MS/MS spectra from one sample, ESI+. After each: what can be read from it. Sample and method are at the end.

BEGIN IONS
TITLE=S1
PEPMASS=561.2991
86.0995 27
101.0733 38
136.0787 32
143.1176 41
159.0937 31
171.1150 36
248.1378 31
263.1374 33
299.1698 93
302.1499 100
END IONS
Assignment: No confident match or formula. It comes off at 3.8 min.

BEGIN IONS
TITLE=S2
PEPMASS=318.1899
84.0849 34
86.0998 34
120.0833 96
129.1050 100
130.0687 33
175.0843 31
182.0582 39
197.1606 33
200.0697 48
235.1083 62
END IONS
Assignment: Not annotated. It comes off at 3.9 min.

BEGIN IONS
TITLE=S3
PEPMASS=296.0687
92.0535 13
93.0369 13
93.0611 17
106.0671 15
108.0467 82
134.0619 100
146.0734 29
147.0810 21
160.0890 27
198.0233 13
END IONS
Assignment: Best structure, with high confidence: Acetyl-sulfamethoxazole, CC(=O)Nc1ccc(S(=O)(=O)Nc2cc(C)on2)cc1 (C12H13N3O4S, [M+H]+). It comes off at 4.0 min.

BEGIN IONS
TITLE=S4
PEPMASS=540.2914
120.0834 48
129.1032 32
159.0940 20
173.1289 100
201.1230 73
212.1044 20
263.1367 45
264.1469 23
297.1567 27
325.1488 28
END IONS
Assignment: By mass alone: 129.1032 C6H13N2O+. It comes off at 4.0 min.

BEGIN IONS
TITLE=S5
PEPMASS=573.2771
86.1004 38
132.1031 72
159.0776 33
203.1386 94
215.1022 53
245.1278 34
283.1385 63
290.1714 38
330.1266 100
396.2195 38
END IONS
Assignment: By mass alone: 132.1031 C6H14NO2+. It comes off at 4.1 min.

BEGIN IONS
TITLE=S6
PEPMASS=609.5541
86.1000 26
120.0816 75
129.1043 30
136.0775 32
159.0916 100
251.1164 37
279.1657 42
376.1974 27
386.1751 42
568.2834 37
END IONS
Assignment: By mass alone: 159.0916 C10H11N2+, 120.0816 C8H10N+. Often a marker: 159.0916 (tryptophan immonium), 120.0816 (phenylalanine immonium); isomers are possible. It comes off at 4.4 min.

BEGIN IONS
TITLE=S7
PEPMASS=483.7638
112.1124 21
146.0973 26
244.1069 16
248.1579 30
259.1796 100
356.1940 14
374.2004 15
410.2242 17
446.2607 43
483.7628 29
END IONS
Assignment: By mass alone: 146.0973 C10H12N+, 112.1124 C7H14N+. It comes off at 4.4 min.

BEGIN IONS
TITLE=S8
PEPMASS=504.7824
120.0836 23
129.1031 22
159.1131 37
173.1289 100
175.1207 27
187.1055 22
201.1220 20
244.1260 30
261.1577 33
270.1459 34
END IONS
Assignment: By mass alone: 129.1031 C6H13N2O+. It comes off at 4.4 min.

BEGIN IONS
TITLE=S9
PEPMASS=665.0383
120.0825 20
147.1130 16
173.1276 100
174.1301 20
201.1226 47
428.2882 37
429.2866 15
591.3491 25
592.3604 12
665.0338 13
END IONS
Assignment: By mass alone: 147.1130 C6H15N2O2+. It comes off at 4.5 min.

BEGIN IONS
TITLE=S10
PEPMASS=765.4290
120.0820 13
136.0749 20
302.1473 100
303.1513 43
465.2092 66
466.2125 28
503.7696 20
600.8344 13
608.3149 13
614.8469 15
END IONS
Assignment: By mass alone: 120.0820 C8H10N+. It comes off at 4.6 min.

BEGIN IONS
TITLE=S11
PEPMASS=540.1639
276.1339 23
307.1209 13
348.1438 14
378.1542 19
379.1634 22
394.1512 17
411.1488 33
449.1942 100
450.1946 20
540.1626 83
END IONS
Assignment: Formula candidates: C26H31NNaO8S+ (score 0.11, explains 96%). It comes off at 4.9 min.

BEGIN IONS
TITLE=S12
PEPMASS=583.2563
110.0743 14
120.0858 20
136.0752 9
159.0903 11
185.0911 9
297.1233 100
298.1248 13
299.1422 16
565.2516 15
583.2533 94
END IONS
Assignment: Tentative composition C33H35N4O6+. A better scan would help confirm this. It comes off at 5.4 min.
Peaks: 136.0752 C8H10NO+; 297.1233 C17H17N2O3+; 583.2533 C33H35N4O6+ precursor

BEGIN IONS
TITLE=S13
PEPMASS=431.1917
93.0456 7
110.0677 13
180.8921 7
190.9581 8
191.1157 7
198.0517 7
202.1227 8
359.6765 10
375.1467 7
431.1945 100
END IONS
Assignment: Tentative composition C24H28N2NaO4+. Another ion of the same compound would help confirm this. It comes off at 5.6 min.

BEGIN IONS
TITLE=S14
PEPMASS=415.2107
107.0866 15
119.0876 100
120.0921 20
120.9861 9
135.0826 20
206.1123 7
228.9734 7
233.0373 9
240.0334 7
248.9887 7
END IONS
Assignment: Ion C24H31O6+, likely [M+H]+ of C24H30O6; structure open. Some main peaks are unassigned, so the spectrum may be mixed. It comes off at 6.0 min.

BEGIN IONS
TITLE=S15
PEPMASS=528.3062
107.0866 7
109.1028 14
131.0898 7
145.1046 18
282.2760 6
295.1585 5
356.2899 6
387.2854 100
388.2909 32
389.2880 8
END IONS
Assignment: Composition C27H47NO7P+; not identified further. A better scan would help confirm this. It comes off at 6.5 min.

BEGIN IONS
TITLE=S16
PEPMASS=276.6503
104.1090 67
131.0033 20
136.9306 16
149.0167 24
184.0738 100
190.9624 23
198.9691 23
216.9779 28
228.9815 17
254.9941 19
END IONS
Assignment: Unknown. It comes off at 6.7 min.

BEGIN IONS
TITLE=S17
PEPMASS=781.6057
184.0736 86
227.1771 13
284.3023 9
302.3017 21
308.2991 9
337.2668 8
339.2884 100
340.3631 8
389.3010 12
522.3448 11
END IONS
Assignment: Not annotated. It comes off at 6.8 min.

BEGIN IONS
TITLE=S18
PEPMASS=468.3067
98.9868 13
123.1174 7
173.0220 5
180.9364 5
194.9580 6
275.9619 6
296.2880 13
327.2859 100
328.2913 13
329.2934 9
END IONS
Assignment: Composition C22H47NO7P+; not identified further. It comes off at 6.9 min.

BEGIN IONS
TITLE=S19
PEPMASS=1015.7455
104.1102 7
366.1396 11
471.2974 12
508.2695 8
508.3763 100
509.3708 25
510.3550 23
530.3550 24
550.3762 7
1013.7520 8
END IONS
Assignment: Tentative composition C59H104N2O9P+. It comes off at 7.0 min.
Peaks: 510.3550 C25H53NO7P+

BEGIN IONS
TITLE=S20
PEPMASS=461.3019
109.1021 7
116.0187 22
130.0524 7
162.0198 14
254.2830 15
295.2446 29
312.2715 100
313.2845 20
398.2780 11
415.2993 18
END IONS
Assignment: Mass differences fit CH2O2 to 415.2993. By mass alone: 109.1021 C8H13+. Formula candidates: C23H45N2O5S+ (score 0.09, explains 79%). It comes off at 7.2 min.

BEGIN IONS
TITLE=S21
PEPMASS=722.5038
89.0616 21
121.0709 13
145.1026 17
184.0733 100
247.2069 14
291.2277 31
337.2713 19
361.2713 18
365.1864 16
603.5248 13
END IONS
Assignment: Unassigned. It comes off at 7.3 min.

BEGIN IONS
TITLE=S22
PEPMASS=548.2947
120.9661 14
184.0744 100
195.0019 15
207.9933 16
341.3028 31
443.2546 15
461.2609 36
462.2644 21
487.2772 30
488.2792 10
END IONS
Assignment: Tentative composition C24H48NNaO9P+. It comes off at 7.4 min.
Peaks: 462.2644 C22H41NO7P+ (C2H7NaO2 lost)

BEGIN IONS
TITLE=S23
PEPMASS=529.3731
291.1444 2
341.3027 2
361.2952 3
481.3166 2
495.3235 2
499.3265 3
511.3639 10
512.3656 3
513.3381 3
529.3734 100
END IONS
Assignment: Mass differences fit H2O to 511.3639. It comes off at 7.7 min.

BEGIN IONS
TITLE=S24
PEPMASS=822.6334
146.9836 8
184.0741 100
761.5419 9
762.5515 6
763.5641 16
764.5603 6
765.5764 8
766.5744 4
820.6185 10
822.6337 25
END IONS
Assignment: Probably PC O-40:5, C48H88NO7P, as [M+H]+. A better scan would help confirm this. It comes off at 8.5 min.
Peaks: 146.9836 C4H4O4P+; 184.0741 C5H15NO4P+; 763.5641 C45H80O7P+ (C3H9N lost); 764.5603 C44H79NO7P+ (C4H10 lost); 765.5764 C45H82O7P+ (C3H7N lost); 822.6337 C48H89NO7P+ precursor

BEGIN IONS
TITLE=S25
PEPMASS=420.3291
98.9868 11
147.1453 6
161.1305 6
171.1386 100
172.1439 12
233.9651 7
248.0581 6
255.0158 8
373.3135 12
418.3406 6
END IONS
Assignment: Tentative composition C22H46NO6+. A better scan would help confirm this. It comes off at 8.6 min.
Peaks: 171.1386 C10H19O2+
Possible structures for C22H42O6 [M+NH4]+ (probability): Triethylene glycol bis(2-ethylhexanoate), CCCCC(CC)C(=O)OCCOCCOCCOC(=O)C(CC)CCCC: 0.10; none of these: 0.90

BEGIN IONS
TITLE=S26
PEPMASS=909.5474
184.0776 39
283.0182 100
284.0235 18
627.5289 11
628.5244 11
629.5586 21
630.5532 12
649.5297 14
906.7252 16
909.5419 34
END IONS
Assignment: Ion C47H83NaO13P+, likely [M+Na]+ of C47H83O13P; structure open. Class: Glycerophospholipids. A better scan would help confirm this. It comes off at 8.7 min.
Peaks: 283.0182 C6H13NaO9P+; 909.5419 C47H83NaO13P+ precursor

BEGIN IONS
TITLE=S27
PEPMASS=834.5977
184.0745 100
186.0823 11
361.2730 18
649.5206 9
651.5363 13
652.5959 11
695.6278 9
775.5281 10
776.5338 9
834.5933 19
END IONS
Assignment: Ion C48H85NO8P+, likely [M+H]+ of C48H84NO8P; structure open. Class: Glycerophospholipids. It comes off at 8.9 min.
Peaks: 184.0745 C5H15NO4P+; 361.2730 C23H37O3+; 775.5281 C45H76O8P+ (C3H9N lost); 834.5933 C48H85NO8P+ precursor

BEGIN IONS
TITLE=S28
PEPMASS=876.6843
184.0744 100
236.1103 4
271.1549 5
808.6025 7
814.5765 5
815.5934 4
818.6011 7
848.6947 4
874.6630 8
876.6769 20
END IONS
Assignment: Ion C52H95NO7P+, likely [M+H]+ of C52H94NO7P; structure open. A better scan would help confirm this. It comes off at 9.6 min.
Peaks: 184.0744 C5H15NO4P+; 848.6947 C51H95NO6P+ (CO lost); 876.6769 C52H95NO7P+ precursor

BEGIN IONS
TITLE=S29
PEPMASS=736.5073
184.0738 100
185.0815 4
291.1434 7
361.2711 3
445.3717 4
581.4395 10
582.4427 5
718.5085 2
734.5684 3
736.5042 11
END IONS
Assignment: Tentative composition C38H75NO10P+. Class: Glycerophospholipids. It comes off at 10.0 min.
Peaks: 184.0738 C5H15NO4P+; 291.1434 C13H23O7+; 581.4395 C34H61O7+ (C4H14NO3P lost)

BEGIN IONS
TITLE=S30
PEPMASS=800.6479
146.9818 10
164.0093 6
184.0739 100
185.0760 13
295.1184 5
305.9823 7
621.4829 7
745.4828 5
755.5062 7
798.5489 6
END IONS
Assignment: Probably PC O-38:2, C46H90NO7P, as [M+H]+. It comes off at 10.2 min.
Peaks: 184.0739 C5H15NO4P+; 621.4829 C34H70O7P+ (C12H21N lost)

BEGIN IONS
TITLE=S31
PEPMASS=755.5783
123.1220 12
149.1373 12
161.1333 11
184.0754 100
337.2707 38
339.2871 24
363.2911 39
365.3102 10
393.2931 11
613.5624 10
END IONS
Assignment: By mass alone: 161.1333 C12H17+. It comes off at 10.2 min.

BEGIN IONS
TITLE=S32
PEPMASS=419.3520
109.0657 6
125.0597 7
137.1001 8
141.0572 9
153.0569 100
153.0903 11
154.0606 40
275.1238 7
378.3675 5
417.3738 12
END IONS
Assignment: Tentative composition C27H47O3+. A better scan would help confirm this. Some main peaks are unassigned, so the spectrum may be mixed. It comes off at 10.6 min.

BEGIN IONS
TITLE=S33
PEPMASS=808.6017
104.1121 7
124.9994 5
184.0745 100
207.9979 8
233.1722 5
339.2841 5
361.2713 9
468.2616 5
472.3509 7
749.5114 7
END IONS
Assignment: Tentative composition C43H87NO10P+. It comes off at 10.7 min.
Peaks: 124.9994 C2H6O4P+; 184.0745 C5H15NO4P+

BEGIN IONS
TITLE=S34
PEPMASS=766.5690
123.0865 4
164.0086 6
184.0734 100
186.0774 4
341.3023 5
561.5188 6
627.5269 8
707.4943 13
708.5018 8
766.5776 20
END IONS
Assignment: Tentative composition C44H81NO7P+. Class: Glycerophospholipids. It comes off at 10.7 min.
Peaks: 184.0734 C5H15NO4P+; 708.5018 C40H71NO7P+ (C4H10 lost); 766.5776 C44H81NO7P+ precursor

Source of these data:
Species: Homo sapiens
MS platform: maXis
Clinical group: cystic fibrosis
Method: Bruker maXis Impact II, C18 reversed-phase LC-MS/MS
Material: sputum
Extract: ethyl acetate and methanol
Data set: Longitudinal CF Sputum Samples
